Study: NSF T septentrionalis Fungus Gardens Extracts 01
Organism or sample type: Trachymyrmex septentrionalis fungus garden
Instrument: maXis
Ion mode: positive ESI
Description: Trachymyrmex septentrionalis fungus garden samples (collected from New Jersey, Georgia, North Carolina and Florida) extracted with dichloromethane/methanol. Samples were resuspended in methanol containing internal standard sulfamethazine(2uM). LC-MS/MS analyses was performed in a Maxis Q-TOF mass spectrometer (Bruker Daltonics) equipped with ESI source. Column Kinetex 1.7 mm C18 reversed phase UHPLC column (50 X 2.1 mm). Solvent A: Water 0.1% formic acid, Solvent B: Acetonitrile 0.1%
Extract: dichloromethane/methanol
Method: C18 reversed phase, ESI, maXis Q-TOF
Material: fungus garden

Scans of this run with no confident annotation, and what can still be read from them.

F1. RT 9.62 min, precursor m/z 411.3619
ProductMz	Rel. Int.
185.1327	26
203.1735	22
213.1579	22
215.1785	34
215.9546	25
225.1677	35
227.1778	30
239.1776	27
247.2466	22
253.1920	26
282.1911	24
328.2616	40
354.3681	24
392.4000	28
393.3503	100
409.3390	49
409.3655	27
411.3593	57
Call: Ion formula probably C29H47O+. Much of the strong signal is not assigned to this ion.

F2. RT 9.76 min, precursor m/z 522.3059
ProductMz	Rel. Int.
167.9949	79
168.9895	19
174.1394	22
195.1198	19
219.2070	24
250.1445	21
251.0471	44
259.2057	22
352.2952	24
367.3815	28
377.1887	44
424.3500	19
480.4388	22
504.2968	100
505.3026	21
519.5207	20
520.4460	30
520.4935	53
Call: Ion formula probably C28H44NO8+.

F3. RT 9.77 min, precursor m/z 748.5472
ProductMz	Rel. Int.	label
199.9670	13
239.2360	4	C16H31O+
313.2719	13
314.2821	4
353.3015	5
383.3334	9
434.1217	5
437.3416	5
589.5077	5
590.5176	4
607.5289	100	C38H71O5+
608.5315	48
609.5292	7
609.5711	4
611.4973	4
746.5352	5
Call: Ion formula probably C40H79NO9P+. Likely class: Glycerophospholipids.

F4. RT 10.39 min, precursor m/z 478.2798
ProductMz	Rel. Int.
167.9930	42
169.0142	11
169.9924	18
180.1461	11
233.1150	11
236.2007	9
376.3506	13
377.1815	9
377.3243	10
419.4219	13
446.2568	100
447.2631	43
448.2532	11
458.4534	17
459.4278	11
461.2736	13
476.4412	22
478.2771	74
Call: Ion formula probably C26H40NO7+.

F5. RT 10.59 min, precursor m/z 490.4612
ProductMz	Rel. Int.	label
179.0312	7
220.1749	8
222.1853	20	C14H24NO+
248.2035	24
284.2970	48
285.3017	6
292.2662	6
363.1803	7
366.3723	15	C24H48NO+
367.3814	8
390.3709	36	C26H48NO+
391.3759	8
410.3522	9
472.4521	100	C32H58NO+ (H2O lost)
473.4479	33
474.4511	13
487.3964	9
488.4050	9
Call: Ion formula probably C32H60NO2+.

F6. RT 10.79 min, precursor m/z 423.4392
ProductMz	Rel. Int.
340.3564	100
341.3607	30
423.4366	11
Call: Ion formula probably C28H56NO+. What was isolated is the M+1 isotope of that ion.

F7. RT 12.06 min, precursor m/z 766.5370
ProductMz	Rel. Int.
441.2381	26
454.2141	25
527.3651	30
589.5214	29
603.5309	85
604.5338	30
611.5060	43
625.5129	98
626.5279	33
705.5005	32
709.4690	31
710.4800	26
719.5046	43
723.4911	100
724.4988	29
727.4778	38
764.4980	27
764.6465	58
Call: Ion formula probably C43H77NO8P+.
